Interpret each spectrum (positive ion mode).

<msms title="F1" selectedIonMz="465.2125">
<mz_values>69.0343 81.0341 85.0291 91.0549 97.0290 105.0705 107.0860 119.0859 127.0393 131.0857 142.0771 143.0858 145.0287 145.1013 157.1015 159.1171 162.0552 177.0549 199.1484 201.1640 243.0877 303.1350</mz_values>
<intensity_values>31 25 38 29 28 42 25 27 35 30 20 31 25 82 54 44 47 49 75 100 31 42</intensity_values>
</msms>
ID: Small ions: 159.1171 C12H15+, 157.1015 C12H13+, 145.1013 C11H13+, 143.0858 C11H11+, 131.0857 C10H11+, 127.0393 C6H7O3+, 119.0859 C9H11+, 107.0860 C8H11+, 105.0705 C8H9+, 97.0290 C5H5O2+, 91.0549 C7H7+, 85.0291 C4H5O2+, 81.0341 C5H5O+. Often a marker: 91.0549 (benzyl or tropylium); isomers are possible. Energy setting: 27.5.

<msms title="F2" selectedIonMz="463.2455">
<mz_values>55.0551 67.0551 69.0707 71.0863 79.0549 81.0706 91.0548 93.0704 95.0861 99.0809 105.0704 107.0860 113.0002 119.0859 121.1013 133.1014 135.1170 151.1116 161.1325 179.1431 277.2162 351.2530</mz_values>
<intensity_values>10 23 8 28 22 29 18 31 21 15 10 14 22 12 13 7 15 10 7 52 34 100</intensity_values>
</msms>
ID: Candidate ion formulas, none certain: C22H40O8P+ 0.59. The first would be C22H39O8P as [M+H]+. Assuming C22H40O8P+: assigned ions: 351.2530 C21H35O4+, 277.2162 C18H29O2+, 179.1431 C12H19O+, 161.1325 C12H17+, 151.1116 C10H15O+, 135.1170 C10H15+, 133.1014 C10H13+, 121.1013 C9H13+, 119.0859 C9H11+, 113.0002 CH6O4P+, 107.0860 C8H11+, 105.0704 C8H9+, 99.0809 C6H11O+, 95.0861 C7H11+, 93.0704 C7H9+, 91.0548 C7H7+, 81.0706 C6H9+, 79.0549 C6H7+, 71.0863 C5H11+, 69.0707 C5H9+, 67.0551 C5H7+, 55.0551 C4H7+. Energy setting: 27.5.

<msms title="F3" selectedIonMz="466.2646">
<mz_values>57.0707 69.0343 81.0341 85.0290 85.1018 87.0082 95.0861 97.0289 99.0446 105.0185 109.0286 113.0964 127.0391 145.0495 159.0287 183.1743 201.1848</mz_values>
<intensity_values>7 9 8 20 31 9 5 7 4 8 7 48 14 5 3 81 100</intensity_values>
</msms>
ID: Best ion formula, uncertain: C21H40NO10+. Energy setting: 27.5.
Fragment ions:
m/z 57.0707 C4H9+
m/z 69.0343 C4H5O+
m/z 81.0341 C5H5O+
m/z 85.0290 C4H5O2+
m/z 85.1018 C6H13+
m/z 87.0082 C3H3O3+
m/z 95.0861 C7H11+
m/z 97.0289 C5H5O2+
m/z 105.0185 C3H5O4+
m/z 109.0286 C6H5O2+
m/z 113.0964 C7H13O+
m/z 127.0391 C6H7O3+
m/z 145.0495 C6H9O4+
m/z 183.1743 C12H23O+
m/z 201.1848 C12H25O2+

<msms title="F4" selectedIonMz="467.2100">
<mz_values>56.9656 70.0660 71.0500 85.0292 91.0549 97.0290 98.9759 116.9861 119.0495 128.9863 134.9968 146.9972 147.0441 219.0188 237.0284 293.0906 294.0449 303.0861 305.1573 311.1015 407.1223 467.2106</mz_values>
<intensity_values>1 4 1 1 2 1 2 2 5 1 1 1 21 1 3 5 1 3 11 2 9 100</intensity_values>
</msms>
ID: Mass differences fit C6H10O5 to 305.1573. Small ions: 91.0549 C7H7+, 85.0292 C4H5O2+. Energy setting: 27.5.

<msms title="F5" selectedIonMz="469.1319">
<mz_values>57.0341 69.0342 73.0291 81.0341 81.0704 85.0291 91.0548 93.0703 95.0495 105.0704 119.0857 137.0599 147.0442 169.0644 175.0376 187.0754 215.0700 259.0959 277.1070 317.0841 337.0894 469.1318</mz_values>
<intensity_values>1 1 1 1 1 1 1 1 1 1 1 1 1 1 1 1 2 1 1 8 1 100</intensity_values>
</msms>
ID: Ion C19H26NaO12+, likely [M+Na]+ of C19H26O12; structure open. Class: Organooxygen compounds. Energy setting: 27.5.
Fragment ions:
m/z 57.0341 C3H5O+
m/z 69.0342 C4H5O+
m/z 73.0291 C3H5O2+
m/z 81.0341 C5H5O+
m/z 81.0704 C6H9+
m/z 85.0291 C4H5O2+
m/z 91.0548 C7H7+
m/z 93.0703 C7H9+
m/z 95.0495 C6H7O+
m/z 105.0704 C8H9+
m/z 119.0857 C9H11+
m/z 137.0599 C8H9O2+
m/z 147.0442 C9H7O2+
m/z 169.0644 C12H9O+
m/z 175.0376 C8H8NaO3+
m/z 187.0754 C12H11O2+
m/z 215.0700 C13H11O3+
m/z 277.1070 C15H17O5+
m/z 317.0841 C11H18NaO9+
m/z 337.0894 C14H18NaO8+
m/z 469.1318 precursor
Candidates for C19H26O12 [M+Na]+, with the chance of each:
Gaultherin, COC(=O)c1ccccc1OC1OC(COC2OCC(O)C(O)C2O)C(O)C(O)C1O: 22%
other: 78%

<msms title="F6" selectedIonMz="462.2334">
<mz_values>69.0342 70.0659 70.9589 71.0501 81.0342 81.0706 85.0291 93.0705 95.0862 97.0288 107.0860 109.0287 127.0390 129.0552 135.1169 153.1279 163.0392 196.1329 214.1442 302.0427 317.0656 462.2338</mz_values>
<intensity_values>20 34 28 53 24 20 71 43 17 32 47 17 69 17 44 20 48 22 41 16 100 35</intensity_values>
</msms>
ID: Best ion formula, uncertain: C21H36NO10+. This spectrum alone may not be enough to confirm it. Energy setting: 27.5.
Fragment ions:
m/z 69.0342 C4H5O+
m/z 71.0501 C4H7O+
m/z 81.0342 C5H5O+
m/z 81.0706 C6H9+
m/z 85.0291 C4H5O2+
m/z 93.0705 C7H9+
m/z 95.0862 C7H11+
m/z 97.0288 C5H5O2+
m/z 107.0860 C8H11+
m/z 109.0287 C6H5O2+
m/z 127.0390 C6H7O3+
m/z 129.0552 C6H9O3+
m/z 135.1169 C10H15+
m/z 153.1279 C10H17O+
m/z 163.0392 C9H7O3+
m/z 196.1329 C11H18NO2+
m/z 214.1442 C11H20NO3+
m/z 462.2338 precursor

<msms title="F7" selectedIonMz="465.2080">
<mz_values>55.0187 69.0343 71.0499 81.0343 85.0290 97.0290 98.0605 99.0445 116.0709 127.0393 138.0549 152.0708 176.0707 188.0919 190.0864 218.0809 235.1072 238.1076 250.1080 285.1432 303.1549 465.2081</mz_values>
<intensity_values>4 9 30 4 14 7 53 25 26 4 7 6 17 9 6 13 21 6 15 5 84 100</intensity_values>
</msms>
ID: [M+H]+ of C19H32N2O11; a weak lead is COC1=C(NC(CCC(N)=O)COC2OC(CO)C(O)C(O)C2O)CC(O)(CO)CC1=O or something close to it. Energy setting: 27.5.
Fragment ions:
m/z 55.0187 C3H3O+
m/z 69.0343 C4H5O+
m/z 71.0499 C4H7O+
m/z 81.0343 C5H5O+
m/z 85.0290 C4H5O2+
m/z 97.0290 C5H5O2+
m/z 98.0605 C5H8NO+
m/z 99.0445 C5H7O2+
m/z 116.0709 C5H10NO2+
m/z 127.0393 C6H7O3+
m/z 138.0549 C7H8NO2+
m/z 152.0708 C8H10NO2+
m/z 176.0707 C10H10NO2+
m/z 188.0919 C8H14NO4+
m/z 190.0864 C11H12NO2+
m/z 218.0809 C12H12NO3+
m/z 238.1076 C12H16NO4+
m/z 250.1080 C13H16NO4+
m/z 303.1549 C13H23N2O6+
m/z 465.2081 precursor
Candidates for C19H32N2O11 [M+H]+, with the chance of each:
COC1=C(NC(CCC(N)=O)COC2OC(CO)C(O)C(O)C2O)CC(O)(CO)CC1=O: 26%
COC1=C(NC(CCC(N)=O)COC2C(CO)OC(O)C(O)C2O)CC(O)(CO)CC1=O: 13%
other: 61%

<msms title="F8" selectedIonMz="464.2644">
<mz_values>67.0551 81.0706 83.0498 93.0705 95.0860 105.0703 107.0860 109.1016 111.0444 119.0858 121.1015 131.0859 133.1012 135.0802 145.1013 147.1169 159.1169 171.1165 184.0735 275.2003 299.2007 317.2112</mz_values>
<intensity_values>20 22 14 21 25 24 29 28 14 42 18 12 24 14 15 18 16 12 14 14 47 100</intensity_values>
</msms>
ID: Best ion formula, uncertain: C25H38NO7+. Energy setting: 27.5.
Fragment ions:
m/z 67.0551 C5H7+
m/z 81.0706 C6H9+
m/z 83.0498 C5H7O+
m/z 93.0705 C7H9+
m/z 95.0860 C7H11+
m/z 105.0703 C8H9+
m/z 107.0860 C8H11+
m/z 109.1016 C8H13+
m/z 111.0444 C6H7O2+
m/z 119.0858 C9H11+
m/z 121.1015 C9H13+
m/z 131.0859 C10H11+
m/z 133.1012 C10H13+
m/z 135.0802 C9H11O+
m/z 145.1013 C11H13+
m/z 147.1169 C11H15+
m/z 159.1169 C12H15+
m/z 171.1165 C13H15+
m/z 184.0735 C9H12O4+•
m/z 275.2003 C18H27O2+
m/z 299.2007 C20H27O2+
m/z 317.2112 C20H29O3+

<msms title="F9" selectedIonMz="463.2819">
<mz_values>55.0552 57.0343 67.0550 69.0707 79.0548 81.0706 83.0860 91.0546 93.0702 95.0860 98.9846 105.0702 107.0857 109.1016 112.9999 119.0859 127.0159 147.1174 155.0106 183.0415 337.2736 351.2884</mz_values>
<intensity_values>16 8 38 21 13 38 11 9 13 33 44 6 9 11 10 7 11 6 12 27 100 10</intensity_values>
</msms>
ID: [M+H]+ of C23H43O7P; a weak lead is CCCCCC=CCC=CCCCCCCCC(=O)OCC(O)COP(=O)(O)OCC or something close to it. Class: Glycerophospholipids. Energy setting: 27.5.
Fragment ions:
m/z 55.0552 C4H7+
m/z 57.0343 C3H5O+
m/z 67.0550 C5H7+
m/z 69.0707 C5H9+
m/z 79.0548 C6H7+
m/z 81.0706 C6H9+
m/z 83.0860 C6H11+
m/z 91.0546 C7H7+
m/z 93.0702 C7H9+
m/z 95.0860 C7H11+
m/z 98.9846 H4O4P+
m/z 105.0702 C8H9+
m/z 107.0857 C8H11+
m/z 109.1016 C8H13+
m/z 112.9999 CH6O4P+
m/z 119.0859 C9H11+
m/z 127.0159 C2H8O4P+
m/z 147.1174 C11H15+
m/z 155.0106 C3H8O5P+
m/z 183.0415 C5H12O5P+
m/z 337.2736 C21H37O3+
Candidates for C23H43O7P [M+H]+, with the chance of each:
CCCCCC=CCC=CCCCCCCCC(=O)OCC(O)COP(=O)(O)OCC: 60%
CCCCCC=CCC=CCCCCCCCC(=O)OC(CO)COP(=O)(O)OCC (in silico): 3%
other: 37%

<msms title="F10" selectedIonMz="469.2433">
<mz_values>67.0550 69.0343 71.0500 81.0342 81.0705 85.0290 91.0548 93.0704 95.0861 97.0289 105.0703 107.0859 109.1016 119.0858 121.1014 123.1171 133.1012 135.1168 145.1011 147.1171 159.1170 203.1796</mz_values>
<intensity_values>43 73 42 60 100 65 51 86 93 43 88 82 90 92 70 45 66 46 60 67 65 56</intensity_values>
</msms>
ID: Ion C24H37O9+, likely [M+H]+ of C24H36O9; structure open. Energy setting: 27.5.
Fragment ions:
m/z 67.0550 C5H7+
m/z 69.0343 C4H5O+
m/z 71.0500 C4H7O+
m/z 81.0342 C5H5O+
m/z 81.0705 C6H9+
m/z 85.0290 C4H5O2+
m/z 91.0548 C7H7+
m/z 93.0704 C7H9+
m/z 95.0861 C7H11+
m/z 97.0289 C5H5O2+
m/z 105.0703 C8H9+
m/z 107.0859 C8H11+
m/z 109.1016 C8H13+
m/z 119.0858 C9H11+
m/z 121.1014 C9H13+
m/z 123.1171 C9H15+
m/z 133.1012 C10H13+
m/z 135.1168 C10H15+
m/z 145.1011 C11H13+
m/z 147.1171 C11H15+
m/z 159.1170 C12H15+
m/z 203.1796 C15H23+

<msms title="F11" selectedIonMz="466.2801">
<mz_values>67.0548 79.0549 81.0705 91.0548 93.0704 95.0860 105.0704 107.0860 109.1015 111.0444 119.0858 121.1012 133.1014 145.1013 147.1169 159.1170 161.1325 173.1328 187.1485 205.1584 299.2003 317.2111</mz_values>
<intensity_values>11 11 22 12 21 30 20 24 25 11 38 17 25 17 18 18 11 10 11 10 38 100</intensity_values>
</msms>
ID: Ion C25H40NO7+, likely [M+NH4]+ of C25H36O7; structure open. Energy setting: 27.5.
Fragment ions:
m/z 67.0548 C5H7+
m/z 79.0549 C6H7+
m/z 81.0705 C6H9+
m/z 91.0548 C7H7+
m/z 93.0704 C7H9+
m/z 95.0860 C7H11+
m/z 105.0704 C8H9+
m/z 107.0860 C8H11+
m/z 109.1015 C8H13+
m/z 111.0444 C6H7O2+
m/z 119.0858 C9H11+
m/z 121.1012 C9H13+
m/z 133.1014 C10H13+
m/z 145.1013 C11H13+
m/z 147.1169 C11H15+
m/z 159.1170 C12H15+
m/z 161.1325 C12H17+
m/z 173.1328 C13H17+
m/z 187.1485 C14H19+
m/z 205.1584 C14H21O+
m/z 299.2003 C20H27O2+
m/z 317.2111 C20H29O3+

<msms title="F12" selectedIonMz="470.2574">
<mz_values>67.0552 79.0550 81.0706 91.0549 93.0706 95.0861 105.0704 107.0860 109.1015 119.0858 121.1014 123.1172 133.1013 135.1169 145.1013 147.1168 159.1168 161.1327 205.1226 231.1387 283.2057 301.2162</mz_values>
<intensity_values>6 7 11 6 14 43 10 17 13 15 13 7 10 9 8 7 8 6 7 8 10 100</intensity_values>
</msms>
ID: Best ion formula, uncertain: C24H40NO6S+. Energy setting: 27.5.
Fragment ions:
m/z 67.0552 C5H7+
m/z 79.0550 C6H7+
m/z 81.0706 C6H9+
m/z 91.0549 C7H7+
m/z 93.0706 C7H9+
m/z 95.0861 C7H11+
m/z 105.0704 C8H9+
m/z 107.0860 C8H11+
m/z 109.1015 C8H13+
m/z 119.0858 C9H11+
m/z 121.1014 C9H13+
m/z 123.1172 C9H15+
m/z 133.1013 C10H13+
m/z 135.1169 C10H15+
m/z 145.1013 C11H13+
m/z 147.1168 C11H15+
m/z 159.1168 C12H15+
m/z 161.1327 C12H17+
m/z 205.1226 C13H17O2+
m/z 231.1387 C15H19O2+
m/z 283.2057 C20H27O+
m/z 301.2162 C20H29O2+

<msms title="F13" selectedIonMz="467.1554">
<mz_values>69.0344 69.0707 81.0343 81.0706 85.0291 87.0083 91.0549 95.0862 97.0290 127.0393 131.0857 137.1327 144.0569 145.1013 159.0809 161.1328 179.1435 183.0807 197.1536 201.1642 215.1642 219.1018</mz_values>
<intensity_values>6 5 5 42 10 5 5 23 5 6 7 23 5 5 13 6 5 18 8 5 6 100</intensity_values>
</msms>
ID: Best ion formula, uncertain: C22H27O11+. Energy setting: 27.5.
Fragment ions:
m/z 69.0344 C4H5O+
m/z 69.0707 C5H9+
m/z 81.0343 C5H5O+
m/z 81.0706 C6H9+
m/z 85.0291 C4H5O2+
m/z 87.0083 C3H3O3+
m/z 91.0549 C7H7+
m/z 95.0862 C7H11+
m/z 97.0290 C5H5O2+
m/z 127.0393 C6H7O3+
m/z 131.0857 C10H11+
m/z 137.1327 C10H17+
m/z 145.1013 C11H13+
m/z 159.0809 C11H11O+
m/z 161.1328 C12H17+
m/z 179.1435 C12H19O+
m/z 183.0807 C13H11O+
m/z 197.1536 C12H21O2+
m/z 201.1642 C15H21+
m/z 219.1018 C13H15O3+

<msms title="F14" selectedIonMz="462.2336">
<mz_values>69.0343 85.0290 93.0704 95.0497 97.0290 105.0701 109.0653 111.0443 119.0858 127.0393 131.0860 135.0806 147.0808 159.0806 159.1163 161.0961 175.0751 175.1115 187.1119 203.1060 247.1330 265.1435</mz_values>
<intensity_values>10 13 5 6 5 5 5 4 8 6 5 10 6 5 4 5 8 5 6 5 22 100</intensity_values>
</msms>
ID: [M+NH4]+ of C21H32O10; a weak lead is dihydrophaseic acid 4-O-glucoside, CC(C=CC1(O)C2(C)COC1(C)CC(OC1OC(CO)C(O)C(O)C1O)C2)=CC(=O)O or something close to it. Class: Prenol lipids. Energy setting: 27.5.
Fragment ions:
m/z 69.0343 C4H5O+
m/z 85.0290 C4H5O2+
m/z 93.0704 C7H9+
m/z 95.0497 C6H7O+
m/z 97.0290 C5H5O2+
m/z 105.0701 C8H9+
m/z 109.0653 C7H9O+
m/z 111.0443 C6H7O2+
m/z 119.0858 C9H11+
m/z 127.0393 C6H7O3+
m/z 131.0860 C10H11+
m/z 135.0806 C9H11O+
m/z 147.0808 C10H11O+
m/z 159.0806 C11H11O+
m/z 159.1163 C12H15+
m/z 161.0961 C11H13O+
m/z 175.0751 C11H11O2+
m/z 175.1115 C12H15O+
m/z 187.1119 C13H15O+
m/z 247.1330 C15H19O3+
m/z 265.1435 C15H21O4+
Candidates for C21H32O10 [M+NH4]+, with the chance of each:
dihydrophaseic acid 4-O-glucoside, CC(C=CC1(O)C2(C)COC1(C)CC(OC1OC(CO)C(O)C(O)C1O)C2)=CC(=O)O: 41%
CC1C2(OC3OC(CO)C(O)C(O)C3O)CC34CC(=O)OC3(CC(O)C4C)C1(C)CO2: 11%
other: 48%

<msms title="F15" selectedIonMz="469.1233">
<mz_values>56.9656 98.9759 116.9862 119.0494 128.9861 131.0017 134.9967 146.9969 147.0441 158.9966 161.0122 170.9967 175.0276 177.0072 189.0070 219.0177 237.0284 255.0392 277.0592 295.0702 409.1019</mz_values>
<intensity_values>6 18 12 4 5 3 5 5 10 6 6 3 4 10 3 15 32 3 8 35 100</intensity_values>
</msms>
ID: Reads as calcium adduct ion (CaC13H32NO12Cl+). Energy setting: 27.5.

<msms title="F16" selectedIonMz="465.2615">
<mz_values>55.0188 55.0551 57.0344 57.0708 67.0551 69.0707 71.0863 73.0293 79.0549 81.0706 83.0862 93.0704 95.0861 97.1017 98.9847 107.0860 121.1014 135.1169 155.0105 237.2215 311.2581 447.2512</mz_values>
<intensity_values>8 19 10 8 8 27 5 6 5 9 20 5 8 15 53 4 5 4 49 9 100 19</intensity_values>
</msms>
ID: Tentatively the lipid LPG 16:1 (C22H43O9P, [M+H-H2O]+). Energy setting: 27.5.
Fragment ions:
m/z 55.0188 C3H3O+
m/z 55.0551 C4H7+
m/z 57.0344 C3H5O+
m/z 57.0708 C4H9+
m/z 67.0551 C5H7+
m/z 69.0707 C5H9+
m/z 71.0863 C5H11+
m/z 73.0293 C3H5O2+
m/z 79.0549 C6H7+
m/z 81.0706 C6H9+
m/z 83.0862 C6H11+
m/z 93.0704 C7H9+
m/z 95.0861 C7H11+
m/z 97.1017 C7H13+
m/z 98.9847 H4O4P+
m/z 121.1014 C9H13+
m/z 155.0105 C3H8O5P+
m/z 237.2215 C16H29O+
m/z 311.2581 C19H35O3+
m/z 447.2512 C22H40O7P+ (loss of H2O)

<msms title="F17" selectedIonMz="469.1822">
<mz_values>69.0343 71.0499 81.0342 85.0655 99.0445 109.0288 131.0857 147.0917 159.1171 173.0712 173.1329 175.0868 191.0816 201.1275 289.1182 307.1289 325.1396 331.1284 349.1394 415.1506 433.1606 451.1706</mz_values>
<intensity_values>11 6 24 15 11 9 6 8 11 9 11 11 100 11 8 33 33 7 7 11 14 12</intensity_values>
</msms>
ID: Best ion formula, uncertain: C21H29N2O10+. Energy setting: 27.5.
Fragment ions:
m/z 69.0343 C4H5O+
m/z 71.0499 C4H7O+
m/z 81.0342 C5H5O+
m/z 85.0655 C5H9O+
m/z 99.0445 C5H7O2+
m/z 109.0288 C6H5O2+
m/z 131.0857 C10H11+
m/z 147.0917 C9H11N2+
m/z 159.1171 C12H15+
m/z 173.0712 C10H9N2O+
m/z 173.1329 C13H17+
m/z 175.0868 C10H11N2O+
m/z 191.0816 C10H11N2O2+
m/z 201.1275 C14H17O+
m/z 289.1182 C15H17N2O4+
m/z 307.1289 C15H19N2O5+
m/z 325.1396 C15H21N2O6+
m/z 331.1284 C17H19N2O5+
m/z 349.1394 C17H21N2O6+
m/z 415.1506 C21H23N2O7+ (loss of 3 H2O)
m/z 433.1606 C21H25N2O8+ (loss of 2 H2O)
m/z 451.1706 C21H27N2O9+ (loss of H2O)

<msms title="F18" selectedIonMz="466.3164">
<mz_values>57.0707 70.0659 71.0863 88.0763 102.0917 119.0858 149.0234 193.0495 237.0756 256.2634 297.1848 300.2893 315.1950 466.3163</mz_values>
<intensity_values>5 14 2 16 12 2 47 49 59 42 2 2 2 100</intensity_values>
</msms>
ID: Candidate ion formulas, none certain: C26H44NO6+ 0.84. Assuming C26H44NO6+: main product ions: 256.2634 C16H34NO+, 237.0756 C12H13O5+, 193.0495 C10H9O4+, 149.0234 C8H5O3+, 102.0917 C5H12NO+, 88.0763 C4H10NO+, 70.0659 C4H8N+, 57.0707 C4H9+. Energy setting: 27.5.

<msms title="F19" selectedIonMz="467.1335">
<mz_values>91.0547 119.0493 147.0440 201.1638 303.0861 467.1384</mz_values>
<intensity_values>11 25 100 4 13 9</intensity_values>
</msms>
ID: Best ion formula, uncertain: C25H23O9+. Energy setting: 27.5.
Fragment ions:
m/z 91.0547 C7H7+
m/z 119.0493 C8H7O+
m/z 147.0440 C9H7O2+
m/z 303.0861 C16H15O6+
m/z 467.1384 precursor

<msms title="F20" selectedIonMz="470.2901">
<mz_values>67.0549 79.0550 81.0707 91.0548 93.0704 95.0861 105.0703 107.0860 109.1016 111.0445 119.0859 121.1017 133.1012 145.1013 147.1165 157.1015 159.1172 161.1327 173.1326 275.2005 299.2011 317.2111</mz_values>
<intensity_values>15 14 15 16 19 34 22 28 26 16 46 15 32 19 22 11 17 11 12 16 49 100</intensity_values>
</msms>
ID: Ion C28H40NO5+, likely [M+NH4]+ of C28H36O5; structure open. Energy setting: 27.5.
Fragment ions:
m/z 67.0549 C5H7+
m/z 79.0550 C6H7+
m/z 81.0707 C6H9+
m/z 91.0548 C7H7+
m/z 93.0704 C7H9+
m/z 95.0861 C7H11+
m/z 105.0703 C8H9+
m/z 107.0860 C8H11+
m/z 109.1016 C8H13+
m/z 111.0445 C6H7O2+
m/z 119.0859 C9H11+
m/z 121.1017 C9H13+
m/z 133.1012 C10H13+
m/z 145.1013 C11H13+
m/z 147.1165 C11H15+
m/z 157.1015 C12H13+
m/z 159.1172 C12H15+
m/z 161.1327 C12H17+
m/z 173.1326 C13H17+
m/z 275.2005 C18H27O2+
m/z 299.2011 C20H27O2+
m/z 317.2111 C20H29O3+

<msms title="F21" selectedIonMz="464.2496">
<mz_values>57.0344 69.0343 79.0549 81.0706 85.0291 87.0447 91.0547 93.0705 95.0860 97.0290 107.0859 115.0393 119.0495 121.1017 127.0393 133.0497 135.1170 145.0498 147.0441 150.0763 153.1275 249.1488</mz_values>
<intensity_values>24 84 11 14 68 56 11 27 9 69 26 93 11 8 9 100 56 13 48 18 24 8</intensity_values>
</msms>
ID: [M+NH4]+ of C21H34O10; a weak lead is CC1(C)C2C=C(COC3OC(COC4OCC(O)(CO)C4O)C(O)C(O)C3O)CC1C2 or something close to it. Class: Prenol lipids. Energy setting: 27.5.
Fragment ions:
m/z 57.0344 C3H5O+
m/z 69.0343 C4H5O+
m/z 79.0549 C6H7+
m/z 81.0706 C6H9+
m/z 85.0291 C4H5O2+
m/z 87.0447 C4H7O2+
m/z 91.0547 C7H7+
m/z 93.0705 C7H9+
m/z 95.0860 C7H11+
m/z 97.0290 C5H5O2+
m/z 107.0859 C8H11+
m/z 115.0393 C5H7O3+
m/z 119.0495 C8H7O+
m/z 121.1017 C9H13+
m/z 127.0393 C6H7O3+
m/z 133.0497 C5H9O4+
m/z 135.1170 C10H15+
m/z 145.0498 C6H9O4+
m/z 147.0441 C9H7O2+
m/z 150.0763 C5H12NO4+
m/z 153.1275 C10H17O+
m/z 249.1488 C15H21O3+
Candidates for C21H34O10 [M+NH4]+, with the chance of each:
CC1(C)C2CC=C(COC3OC(COC4OCC(O)(CO)C4O)C(O)C(O)C3O)C1C2: 7%
CC1(C)C2CC=C(COC3OC(COC4OC(CO)C(O)C4O)C(O)C(O)C3O)C1C2: 6%
CC1(C)C2C=C(COC3OC(COC4OCC(O)(CO)C4O)C(O)C(O)C3O)CC1C2: 6%
CC1(C)C2CC=C(COC3OC(COC4OCC(O)C(O)C4O)C(O)C(O)C3O)C1C2: 5%
other: 76%

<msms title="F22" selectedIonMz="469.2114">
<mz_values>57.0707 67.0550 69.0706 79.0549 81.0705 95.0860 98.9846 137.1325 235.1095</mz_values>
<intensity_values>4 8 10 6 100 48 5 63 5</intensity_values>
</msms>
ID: Small ions: 137.1325 C10H17+, 95.0860 C7H11+, 81.0705 C6H9+, 79.0549 C6H7+, 69.0706 C5H9+. Candidate ion formulas, none certain: C20H39O8P2+ 0.33; C25H35NaO5P+ 0.10. Energy setting: 27.5.

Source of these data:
Source given for the study: Solidago canadensis
Acquired on: Q Exactive
Data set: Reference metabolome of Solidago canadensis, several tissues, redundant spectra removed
